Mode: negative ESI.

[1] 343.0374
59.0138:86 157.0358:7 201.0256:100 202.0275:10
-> By mass alone: 59.0138 C2H3O2-. Formula candidates: C10H16ClN2O7S- (96% of fragment height). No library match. Collision energy 27.5.

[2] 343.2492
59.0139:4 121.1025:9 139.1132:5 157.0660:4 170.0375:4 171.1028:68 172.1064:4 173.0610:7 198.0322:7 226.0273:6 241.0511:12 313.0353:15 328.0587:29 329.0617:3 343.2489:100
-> By mass alone: 171.1028 C9H15O3-, 139.1132 C9H15O-, 121.1025 C9H13-, 59.0139 C2H3O2-. No formula scored well. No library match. Collision energy 27.5.

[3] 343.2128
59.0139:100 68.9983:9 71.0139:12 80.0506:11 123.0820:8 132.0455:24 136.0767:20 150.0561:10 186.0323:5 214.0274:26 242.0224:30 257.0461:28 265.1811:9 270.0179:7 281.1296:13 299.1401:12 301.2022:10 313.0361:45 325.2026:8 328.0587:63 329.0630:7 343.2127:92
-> Ion formula C18H31O6-; adduct and structure open. Some main peaks are unassigned, so the spectrum may be mixed. Collision energy 27.5.

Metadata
Organism listed for the study: Amorpha fruticosa
Instrument: Q Exactive
Project: Reference metabolome of Amorpha fruticosa, several tissues, redundant spectra removed
